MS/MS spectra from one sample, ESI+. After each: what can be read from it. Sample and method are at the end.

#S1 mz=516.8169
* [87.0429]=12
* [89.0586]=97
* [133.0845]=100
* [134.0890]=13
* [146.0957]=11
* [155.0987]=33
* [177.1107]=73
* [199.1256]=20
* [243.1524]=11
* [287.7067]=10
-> By mass alone: 146.0957 C10H12N+, 89.0586 C4H9O2+, 87.0429 C4H7O2+. Possible markers: 89.0586 (polyethylene glycol unit). No formula scored well. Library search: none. Elutes at 3.5 min.

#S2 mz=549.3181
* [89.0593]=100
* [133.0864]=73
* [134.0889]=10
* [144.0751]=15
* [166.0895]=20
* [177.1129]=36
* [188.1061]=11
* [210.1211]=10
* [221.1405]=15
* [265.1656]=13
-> By mass alone: 133.0864 C6H13O3+, 89.0593 C4H9O2+. Possible markers: 133.0864 (polyethylene glycol unit), 89.0593 (polyethylene glycol unit). No formula scored well. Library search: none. Elutes at 3.5 min.

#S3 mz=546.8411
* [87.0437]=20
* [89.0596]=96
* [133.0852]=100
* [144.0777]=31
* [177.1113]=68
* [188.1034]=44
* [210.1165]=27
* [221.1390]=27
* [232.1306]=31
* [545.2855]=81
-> By mass alone: 89.0596 C4H9O2+, 87.0437 C4H7O2+. Possible markers: 89.0596 (polyethylene glycol unit). No formula scored well. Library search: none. Elutes at 3.5 min.

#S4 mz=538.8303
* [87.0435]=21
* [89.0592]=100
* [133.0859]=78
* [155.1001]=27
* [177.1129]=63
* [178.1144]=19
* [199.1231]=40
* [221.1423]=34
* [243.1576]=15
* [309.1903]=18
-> By mass alone: 89.0592 C4H9O2+, 87.0435 C4H7O2+. Possible markers: 89.0592 (polyethylene glycol unit). No formula scored well. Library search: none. Elutes at 3.5 min.

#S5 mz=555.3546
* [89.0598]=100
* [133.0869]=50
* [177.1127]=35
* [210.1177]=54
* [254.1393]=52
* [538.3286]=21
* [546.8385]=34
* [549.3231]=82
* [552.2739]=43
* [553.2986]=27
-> Ion formula probably C30H51O9+. A better scan would help confirm this. Some main peaks are unassigned, so the spectrum may be mixed. Elutes at 3.5 min.

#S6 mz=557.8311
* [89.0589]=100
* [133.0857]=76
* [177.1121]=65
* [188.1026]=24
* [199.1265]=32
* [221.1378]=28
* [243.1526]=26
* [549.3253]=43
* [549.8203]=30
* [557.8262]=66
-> By mass alone: 89.0589 C4H9O2+. Possible markers: 89.0589 (polyethylene glycol unit). No formula scored well. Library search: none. Elutes at 3.5 min.

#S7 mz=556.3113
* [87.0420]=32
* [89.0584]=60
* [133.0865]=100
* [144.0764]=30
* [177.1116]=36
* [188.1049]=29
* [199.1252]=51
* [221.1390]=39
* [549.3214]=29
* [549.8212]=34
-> Ion formula probably C28H46NO10+. Elutes at 3.5 min.

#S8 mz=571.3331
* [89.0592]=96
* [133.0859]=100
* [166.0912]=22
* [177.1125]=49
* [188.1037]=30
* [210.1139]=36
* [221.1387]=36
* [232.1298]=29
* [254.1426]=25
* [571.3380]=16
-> Ion formula probably C26H51O13+. The call may need more than this one scan. Elutes at 3.6 min.
Peaks: 571.3380 C26H51O13+ precursor; 221.1387 C10H21O5+; 177.1125 C8H17O4+; 133.0859 C6H13O3+; 89.0592 C4H9O2+

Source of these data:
Sample origin: Homo sapiens
Instrument: maXis
Study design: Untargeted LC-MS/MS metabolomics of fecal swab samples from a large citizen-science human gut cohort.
Material: feces
Extract: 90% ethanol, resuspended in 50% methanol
Clinical group: healthy
Data set: AmericanGut3K dataset
Tags: Fecal
